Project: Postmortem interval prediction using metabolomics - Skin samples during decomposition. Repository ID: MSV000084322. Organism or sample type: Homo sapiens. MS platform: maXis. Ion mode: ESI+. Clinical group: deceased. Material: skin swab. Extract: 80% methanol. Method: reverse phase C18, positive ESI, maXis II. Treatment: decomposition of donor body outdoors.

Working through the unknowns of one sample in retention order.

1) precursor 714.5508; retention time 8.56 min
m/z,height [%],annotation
137.133,7,C10H17+
233.231,6,
245.218,6,
250.251,21,C17H32N+
262.200,7,C13H28NO4+
262.250,100,C18H32N+
263.256,15,
272.262,7,C16H34NO2+
280.254,15,
281.265,10,
333.174,6,
516.473,19,C34H62NO2+
517.450,9,C30H61O6+
534.491,40,C34H64NO3+
535.476,28,C34H63O4+
535.510,13,C35H67O3+
696.411,6,
696.541,32,C40H74NO8+ (loss of H2O)
697.527,17,C40H73O9+ (loss of NH3)
698.538,7,
711.530,7,
712.531,12,
Assignment: Tentatively the lipid HexCer 34:2;O3 (C40H75NO9, [M+H]+).

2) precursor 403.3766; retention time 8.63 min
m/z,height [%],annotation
88.938,9,
89.062,31,
107.076,8,
107.085,7,C8H11+
108.076,7,
133.087,30,
134.075,8,
136.964,7,
151.096,100,C6H15O4+
152.084,6,
153.067,6,
155.180,6,C11H23+
183.223,9,
190.168,7,
201.159,6,
253.278,8,
341.359,10,
342.321,7,
367.340,11,
385.352,23,
386.364,10,
401.340,6,
Assignment: C24H51O4+; most likely C24H50O4 as [M+H]+. No structure assigned.
Structure candidates for C24H50O4 [M+H]+, most likely first: 2-[2-(2-octadecoxyethoxy)ethoxy]ethanol, CCCCCCCCCCCCCCCCCCOCCOCCOCCO 45%; 1-[2-[2-(2-nonoxyethoxy)ethoxy]ethoxy]nonane, CCCCCCCCCOCCOCCOCCOCCCCCCCCC 4%; 1-[2-[2-(2-hexoxyethoxy)ethoxy]ethoxy]dodecane, CCCCCCCCCCCCOCCOCCOCCOCCCCCC 3%; something else 48%

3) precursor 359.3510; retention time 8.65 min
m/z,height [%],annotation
85.097,4,
89.060,14,
105.036,3,
107.072,100,C4H11O3+
108.079,5,
109.105,3,
111.118,3,
113.135,4,
125.122,3,
125.136,4,
141.129,4,C9H17O+
141.172,4,
163.073,4,
183.217,4,
184.158,3,
226.218,4,
253.285,7,
276.874,4,
297.208,4,
Assignment: C22H47O3+; most likely C22H46O3 as [M+H]+. No structure assigned. This scan alone may not settle the call.
Structure candidates for C22H46O3 [M+H]+, most likely first: 2-(2-octadecoxyethoxy)ethanol, CCCCCCCCCCCCCCCCCCOCCOCCO 37%; 2-[2-(16-methylheptadecoxy)ethoxy]ethanol, CC(C)CCCCCCCCCCCCCCCOCCOCCO 5%; something else 58%

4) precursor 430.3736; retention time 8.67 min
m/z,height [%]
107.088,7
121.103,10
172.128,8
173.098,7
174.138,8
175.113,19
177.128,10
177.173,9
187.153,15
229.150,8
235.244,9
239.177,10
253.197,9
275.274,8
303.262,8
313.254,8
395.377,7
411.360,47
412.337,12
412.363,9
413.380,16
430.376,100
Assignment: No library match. Ranked ion formulas (unconfirmed): C27H48N3O+ (41% of fragment height).

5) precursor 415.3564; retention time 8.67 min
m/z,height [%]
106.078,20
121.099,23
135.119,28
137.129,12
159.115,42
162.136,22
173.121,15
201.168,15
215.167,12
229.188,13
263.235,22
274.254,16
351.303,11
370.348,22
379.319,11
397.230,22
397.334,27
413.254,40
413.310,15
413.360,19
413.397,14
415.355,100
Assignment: Tentative composition C28H47O2+. This scan alone may not settle the call. Much of the strong signal is not assigned to this ion.

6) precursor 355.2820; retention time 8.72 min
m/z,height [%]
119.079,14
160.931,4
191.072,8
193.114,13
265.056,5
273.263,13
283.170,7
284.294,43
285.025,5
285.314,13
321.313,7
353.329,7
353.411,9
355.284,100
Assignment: Tentative composition C21H39O4+. This scan alone may not settle the call.

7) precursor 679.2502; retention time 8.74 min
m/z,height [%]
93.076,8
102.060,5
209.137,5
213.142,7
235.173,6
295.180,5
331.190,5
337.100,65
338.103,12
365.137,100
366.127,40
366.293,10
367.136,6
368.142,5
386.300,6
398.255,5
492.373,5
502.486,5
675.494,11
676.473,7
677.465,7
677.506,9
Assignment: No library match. No formula scored well.

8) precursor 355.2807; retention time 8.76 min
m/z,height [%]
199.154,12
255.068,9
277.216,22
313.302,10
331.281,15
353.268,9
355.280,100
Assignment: Tentative composition C21H39O4+. This scan alone may not settle the call.

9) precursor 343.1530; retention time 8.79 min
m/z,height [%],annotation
105.024,15,
163.076,100,C10H11O2+
164.080,19,
285.183,6,
286.954,4,
341.009,10,
341.243,8,
341.360,17,
Assignment: Tentatively Di(propylene glycol) dibenzoate, CC(COCC(C)OC(=O)c1ccccc1)OC(=O)c1ccccc1 (C20H22O5, [M+H]+).
Structure candidates for C20H22O5 [M+H]+, most likely first: Di(propylene glycol) dibenzoate, CC(COCC(C)OC(=O)c1ccccc1)OC(=O)c1ccccc1 70%; something else 30%

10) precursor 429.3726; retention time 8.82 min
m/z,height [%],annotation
97.067,11,
109.100,10,C8H13+
147.078,10,
173.132,10,C13H17+
175.087,10,
175.111,9,C12H15O+
197.226,11,C14H29+
203.147,11,
213.166,10,C16H21+
219.210,15,C16H27+
221.234,18,
229.149,11,
233.161,11,
252.173,10,
254.199,10,
273.252,10,
357.314,19,C25H41O+ (loss of C4H8O)
393.359,15,
394.346,11,
411.361,94,C29H47O+ (loss of H2O)
427.304,11,
429.371,100,C29H49O2+ precursor
Assignment: Tentative composition C29H49O2+.

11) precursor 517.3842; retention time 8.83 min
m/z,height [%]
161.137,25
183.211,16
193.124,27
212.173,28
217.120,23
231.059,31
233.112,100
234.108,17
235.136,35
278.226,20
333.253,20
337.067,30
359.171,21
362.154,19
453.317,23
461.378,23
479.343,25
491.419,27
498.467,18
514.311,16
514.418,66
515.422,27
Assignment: Ion formula C30H54NaO5+; adduct and structure open. This scan alone may not settle the call. Much of the strong signal is not assigned to this ion.

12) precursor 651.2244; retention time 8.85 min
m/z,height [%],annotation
125.111,6,
191.173,8,
195.087,6,C7H15O6+
197.082,6,C10H13O4+
211.137,6,
233.070,6,
240.183,6,
245.133,15,
251.091,7,
275.172,6,
312.203,6,
337.104,100,
337.177,9,
338.065,5,
338.106,39,
339.094,5,
365.134,5,
407.356,5,
423.373,5,
554.404,6,
649.437,8,
649.495,13,
Assignment: Tentative composition C36H36NaO10+. This scan alone may not settle the call.

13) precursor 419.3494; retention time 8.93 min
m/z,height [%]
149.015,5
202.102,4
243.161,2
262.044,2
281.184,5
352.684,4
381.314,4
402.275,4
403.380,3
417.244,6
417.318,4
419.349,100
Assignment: Tentative composition C27H47O3+. This scan alone may not settle the call.

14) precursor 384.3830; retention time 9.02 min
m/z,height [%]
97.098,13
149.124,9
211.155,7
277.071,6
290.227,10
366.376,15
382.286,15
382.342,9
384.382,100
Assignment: Tentative composition C24H50NO2+.

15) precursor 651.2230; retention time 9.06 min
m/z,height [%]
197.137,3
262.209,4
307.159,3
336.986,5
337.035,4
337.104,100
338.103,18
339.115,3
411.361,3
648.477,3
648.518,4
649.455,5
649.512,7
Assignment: Tentative composition C36H36NaO10+. This scan alone may not settle the call.

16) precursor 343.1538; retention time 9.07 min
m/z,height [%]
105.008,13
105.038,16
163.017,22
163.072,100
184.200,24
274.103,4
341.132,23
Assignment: Likely Di(propylene glycol) dibenzoate, CC(COCC(C)OC(=O)c1ccccc1)OC(=O)c1ccccc1 (C20H22O5, [M+H]+). Much of the strong signal is not assigned to this ion.

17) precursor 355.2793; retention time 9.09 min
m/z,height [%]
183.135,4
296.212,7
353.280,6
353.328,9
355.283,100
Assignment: Tentative composition C21H39O4+. This scan alone may not settle the call.

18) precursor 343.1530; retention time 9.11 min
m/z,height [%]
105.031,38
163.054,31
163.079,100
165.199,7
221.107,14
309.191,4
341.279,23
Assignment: Tentatively Di(propylene glycol) dibenzoate, CC(COCC(C)OC(=O)c1ccccc1)OC(=O)c1ccccc1 (C20H22O5, [M+H]+). Much of the strong signal is not assigned to this ion.

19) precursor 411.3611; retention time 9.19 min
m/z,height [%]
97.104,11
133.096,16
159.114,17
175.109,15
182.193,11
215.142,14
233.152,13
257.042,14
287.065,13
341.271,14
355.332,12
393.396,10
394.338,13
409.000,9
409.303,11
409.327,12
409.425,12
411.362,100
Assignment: Tentative composition C29H47O+. This scan alone may not settle the call. Much of the strong signal is not assigned to this ion.

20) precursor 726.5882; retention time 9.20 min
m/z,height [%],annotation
250.251,4,C17H32N+
262.252,100,C18H32N+
263.253,19,
280.145,3,
280.251,6,
281.260,4,
284.290,4,
307.267,7,
528.505,8,
529.515,4,C33H69O4+
546.520,24,C36H68NO2+
547.526,8,
564.522,7,
708.504,8,
708.575,30,C42H78NO7+ (loss of H2O)
709.497,7,
709.582,16,
710.594,4,
723.548,9,
724.531,5,
724.567,4,
726.594,5,C42H80NO8+ precursor
Assignment: Tentatively the lipid HexCer 36:2;O2 (C42H79NO8, [M+H]+).

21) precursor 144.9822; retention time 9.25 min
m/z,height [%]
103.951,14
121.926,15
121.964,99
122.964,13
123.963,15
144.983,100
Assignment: Tentative composition C5H2N2NaS+. This scan alone may not settle the call. Much of the strong signal is not assigned to this ion.

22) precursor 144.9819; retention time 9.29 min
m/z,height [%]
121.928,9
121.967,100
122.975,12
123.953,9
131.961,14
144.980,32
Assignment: Tentative composition C5H2N2NaS+. This scan alone may not settle the call. Much of the strong signal is not assigned to this ion.
